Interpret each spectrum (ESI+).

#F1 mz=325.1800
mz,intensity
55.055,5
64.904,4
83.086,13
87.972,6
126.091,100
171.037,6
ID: Low-mass fragments fit 126.091 C7H12NO+, 83.086 C6H11+, 55.055 C4H7+. No formula scored well. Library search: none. Eluted at 2.9 min.

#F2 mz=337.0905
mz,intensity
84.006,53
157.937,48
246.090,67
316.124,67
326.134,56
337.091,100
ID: Ion formula C15H14N4NaO4+; adduct and structure open. This ion alone may not settle the call. Eluted at 3.1 min.

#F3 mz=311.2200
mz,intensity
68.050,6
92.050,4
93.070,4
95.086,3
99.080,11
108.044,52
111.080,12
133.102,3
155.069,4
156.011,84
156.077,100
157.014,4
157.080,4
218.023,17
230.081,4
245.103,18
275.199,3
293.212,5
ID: Low-mass fragments fit 156.077 C6H10N3O2+, 111.080 C7H11O+, 108.044 C6H6NO+, 68.050 C4H6N+. No formula scored well. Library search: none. Eluted at 3.6 min.

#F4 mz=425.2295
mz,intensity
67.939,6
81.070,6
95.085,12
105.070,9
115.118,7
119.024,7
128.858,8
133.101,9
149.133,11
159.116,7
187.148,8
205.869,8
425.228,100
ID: Likely formula C24H34O5 ([M+Na]+, ion C24H34NaO5+). Likely class: Steroids and steroid derivatives. Estimated probability 0.82. Eluted at 4.4 min.
Peaks: 425.228 C24H34NaO5+ precursor; 187.148 C14H19+; 159.116 C12H15+; 149.133 C11H17+; 133.101 C10H13+; 105.070 C8H9+; 95.085 C7H11+; 81.070 C6H9+
Structure candidates for C24H34O5 [M+Na]+, most likely first: 23% Dehydrocholic acid, CC(CCC(=O)O)C1CCC2C3C(=O)CC4CC(=O)CCC4(C)C3CC(=O)C12C; 11% Gamabufotalin, CC12CCC(O)CC1CCC1C2C(O)CC2(C)C(c3ccc(=O)oc3)CCC12O; 4% 1beta-hydroxybufalin, CC12C(O)CC(O)CC1CCC1C2CCC2(C)C(c3ccc(=O)oc3)CCC12O; 3% 19-Hydroxybufalin, CC12CCC3C(CCC4CC(O)CCC43CO)C1(O)CCC2c1ccc(=O)oc1; 59% not listed

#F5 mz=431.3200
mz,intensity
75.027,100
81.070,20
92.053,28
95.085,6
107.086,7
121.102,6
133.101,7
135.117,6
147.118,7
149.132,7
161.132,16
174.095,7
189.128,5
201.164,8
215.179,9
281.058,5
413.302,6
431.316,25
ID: Low-mass fragments fit 161.132 C12H17+, 149.132 C11H17+, 135.117 C10H15+, 133.101 C10H13+, 121.102 C9H13+, 107.086 C8H11+, 95.085 C7H11+, 81.070 C6H9+. No formula scored well. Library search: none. Eluted at 5.3 min.

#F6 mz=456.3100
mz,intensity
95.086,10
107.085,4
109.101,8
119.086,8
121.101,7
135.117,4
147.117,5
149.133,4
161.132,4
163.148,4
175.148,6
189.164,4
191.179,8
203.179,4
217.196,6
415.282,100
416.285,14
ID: Low-mass fragments fit 147.117 C11H15+, 121.101 C9H13+, 119.086 C9H11+, 109.101 C8H13+, 95.086 C7H11+. Tentative formulas, best first: C21H47NO7P+ 0.14. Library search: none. Eluted at 5.8 min.

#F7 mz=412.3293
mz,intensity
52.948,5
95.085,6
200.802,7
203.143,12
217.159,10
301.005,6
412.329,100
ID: Likely formula C28H42O2 ([M+H]+, ion C28H43O2+). The selected precursor is its M+1 isotope peak. Estimated probability 0.81. Eluted at 7.3 min.

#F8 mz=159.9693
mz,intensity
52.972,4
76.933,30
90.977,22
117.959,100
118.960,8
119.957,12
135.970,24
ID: Likely inorganic or metal-containing ion. Estimated probability 0.80. Eluted at 8.3 min.

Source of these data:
Species: Rattus norvegicus
Instrument: Q Exactive
This injection: setting: site MI; method: C18 reverse phase, positive mode, Q Exactive; material: cecum; extract: 50% MeOH
Data set: CMI - SEED - Cecum Metabolomics
